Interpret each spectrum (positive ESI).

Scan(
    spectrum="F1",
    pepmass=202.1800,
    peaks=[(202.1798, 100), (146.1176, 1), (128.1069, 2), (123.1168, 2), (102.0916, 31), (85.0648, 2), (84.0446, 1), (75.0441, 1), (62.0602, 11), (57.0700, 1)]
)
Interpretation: Likely 4-Hydroxy-1-(2-hydroxyethyl)-2,2,6,6-tetramethylpiperidine, CC1(C)CC(O)CC(C)(C)N1CCO (C11H23NO2, [M+H]+). Estimated probability 0.78. Eluted at 1.1 min.
Fragment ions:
  m/z 62.0602 C2H8NO+
  m/z 85.0648 C5H9O+
  m/z 102.0916 C5H12NO+
  m/z 123.1168 C9H15+ loss of C2H9NO2
  m/z 128.1069 C7H14NO+ loss of C4H10O
  m/z 202.1798 C11H24NO2+ (precursor)
Structure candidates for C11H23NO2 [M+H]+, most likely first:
  4-Hydroxy-1-(2-hydroxyethyl)-2,2,6,6-tetramethylpiperidine, CC1(C)CC(O)CC(C)(C)N1CCO (78%)
  1-(2-hydroxyethyl)-2,2,5,6-tetramethylpiperidin-4-ol, CC1C(O)CC(C)(C)N(CCO)C1C (4%)
  1-(2-hydroxyethyl)-2,2,5,5-tetramethylpiperidin-4-ol, CC1(C)CN(CCO)C(C)(C)CC1O (4%)
  not listed (14%)

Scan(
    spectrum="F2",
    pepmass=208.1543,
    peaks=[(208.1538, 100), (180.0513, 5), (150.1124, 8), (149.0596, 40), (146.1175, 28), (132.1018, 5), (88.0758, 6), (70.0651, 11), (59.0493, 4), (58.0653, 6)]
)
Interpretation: The ion is C9H22NO4+. Estimated probability 0.93. Eluted at 1.2 min.
Fragment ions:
  m/z 58.0653 C3H8N+
  m/z 59.0493 C3H7O+
  m/z 70.0651 C4H8N+
  m/z 88.0758 C4H10NO+
  m/z 132.1018 C6H14NO2+ loss of C3H8O2
  m/z 146.1175 C7H16NO2+ loss of C2H6O2
  m/z 150.1124 C6H16NO3+ loss of C3H6O
  m/z 208.1538 C9H22NO4+ (precursor)

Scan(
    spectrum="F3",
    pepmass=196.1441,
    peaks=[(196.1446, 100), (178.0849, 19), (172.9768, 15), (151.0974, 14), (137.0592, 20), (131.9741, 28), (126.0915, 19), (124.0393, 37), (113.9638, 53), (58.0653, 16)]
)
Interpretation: Ion formula probably C10H18N3O+. The call may need more than this one scan. Eluted at 1.1 min.

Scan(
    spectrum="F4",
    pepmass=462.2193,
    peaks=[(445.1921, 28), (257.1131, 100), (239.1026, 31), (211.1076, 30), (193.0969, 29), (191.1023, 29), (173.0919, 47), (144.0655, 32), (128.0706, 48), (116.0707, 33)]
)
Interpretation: Ion formula probably C18H32N5O9+. Estimated probability 0.56. Eluted at 1.2 min.
Fragment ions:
  m/z 116.0707 C5H10NO2+
  m/z 128.0706 C6H10NO2+
  m/z 144.0655 C6H10NO3+
  m/z 173.0919 C7H13N2O3+
  m/z 191.1023 C7H15N2O4+
  m/z 193.0969 C10H13N2O2+
  m/z 211.1076 C10H15N2O3+
  m/z 239.1026 C11H15N2O4+
  m/z 257.1131 C11H17N2O5+
  m/z 445.1921 C18H29N4O9+ loss of NH3
Structure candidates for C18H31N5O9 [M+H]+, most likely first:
  CC(O)C(=O)NC(C)C(=O)NC(CCC(=O)NC(CCCC(N)C(=O)O)C(=O)O)C(N)=O (in silico) (11%)
  not listed (89%)

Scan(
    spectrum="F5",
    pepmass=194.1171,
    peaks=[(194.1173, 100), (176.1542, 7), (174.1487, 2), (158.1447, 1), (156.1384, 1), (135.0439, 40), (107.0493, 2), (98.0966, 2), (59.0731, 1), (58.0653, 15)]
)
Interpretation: Tentatively (4-carboxyphenyl)methyl-trimethylazanium, C[N+](C)(C)Cc1ccc(C(=O)O)cc1 or a related isomer (C11H16NO2, [M]+). Estimated probability 0.52. Eluted at 1.1 min.
Fragment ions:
  m/z 58.0653 C3H8N+
  m/z 98.0966 C6H12N+ loss of C5H4O2
  m/z 107.0493 C7H7O+ loss of C4H9NO
  m/z 135.0439 C8H7O2+ loss of C3H9N
  m/z 194.1173 C11H16NO2+ (precursor)
Structure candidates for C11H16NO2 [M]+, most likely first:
  (4-carboxyphenyl)methyl-trimethylazanium, C[N+](C)(C)Cc1ccc(C(=O)O)cc1 (34%)
  (3-carboxyphenyl)methyl-trimethylazanium, C[N+](C)(C)Cc1cccc(C(=O)O)c1 (6%)
  not listed (60%)

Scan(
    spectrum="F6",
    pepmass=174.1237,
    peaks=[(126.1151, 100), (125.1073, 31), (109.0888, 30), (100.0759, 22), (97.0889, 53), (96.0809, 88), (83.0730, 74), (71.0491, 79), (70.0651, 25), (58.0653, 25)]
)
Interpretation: Ion formula probably C7H16N3O2+. Estimated probability 0.83. Eluted at 1.1 min.
Fragment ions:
  m/z 58.0653 C3H8N+
  m/z 70.0651 C4H8N+
  m/z 71.0491 C4H7O+
  m/z 96.0809 C6H10N+ loss of CH6N2O2
  m/z 100.0759 C5H10NO+ loss of C2H6N2O

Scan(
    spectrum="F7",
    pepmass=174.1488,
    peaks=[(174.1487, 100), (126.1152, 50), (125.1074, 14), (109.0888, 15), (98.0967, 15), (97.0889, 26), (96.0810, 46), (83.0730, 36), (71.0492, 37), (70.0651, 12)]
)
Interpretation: Ion C9H20NO2+, likely [M+H]+ of C9H19NO2; structure open. A better scan would help confirm this. Estimated probability 0.72. Eluted at 1.1 min.
Fragment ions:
  m/z 70.0651 C4H8N+
  m/z 71.0492 C4H7O+
  m/z 96.0810 C6H10N+ loss of C3H10O2
  m/z 98.0967 C6H12N+ loss of C3H8O2
  m/z 174.1487 C9H20NO2+ (precursor)
Structure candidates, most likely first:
  Triisopropanolamine, CC(O)CN(CC(C)O)CC(C)O as [M+H-H2O]+ (19%)
  1-(2,6-dimethylmorpholin-4-yl)propan-2-ol, CC(O)CN1CC(C)OC(C)C1 as [M+H]+ (6%)
  not listed (75%)

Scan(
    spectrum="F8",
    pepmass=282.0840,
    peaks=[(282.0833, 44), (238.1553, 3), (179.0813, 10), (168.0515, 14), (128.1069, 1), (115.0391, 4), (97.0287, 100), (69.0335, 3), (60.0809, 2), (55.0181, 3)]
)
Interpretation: Ion C10H12N5O5+, likely [M+H]+ of C10H11N5O5; structure open. Estimated probability 0.89. Eluted at 1.2 min.
Fragment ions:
  m/z 97.0287 C5H5O2+
  m/z 115.0391 C5H7O3+
  m/z 168.0515 C5H6N5O2+
  m/z 179.0813 C9H11N2O2+
  m/z 282.0833 C10H12N5O5+ (precursor)
Structure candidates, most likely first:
  Nc1nc2c(nc3n2C2OC(CO3)C(O)C2O)c(=O)[nH]1 as [M+H]+ (17%)
  8-hydroxyguanosine, Nc1nc2c([nH]c(=O)n2C2OC(CO)C(O)C2O)c(=O)[nH]1 as [M+H-H2O]+ (14%)
  not listed (69%)

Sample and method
Species named by the depositors: Cyanobacteria
Instrument: Q Exactive
Study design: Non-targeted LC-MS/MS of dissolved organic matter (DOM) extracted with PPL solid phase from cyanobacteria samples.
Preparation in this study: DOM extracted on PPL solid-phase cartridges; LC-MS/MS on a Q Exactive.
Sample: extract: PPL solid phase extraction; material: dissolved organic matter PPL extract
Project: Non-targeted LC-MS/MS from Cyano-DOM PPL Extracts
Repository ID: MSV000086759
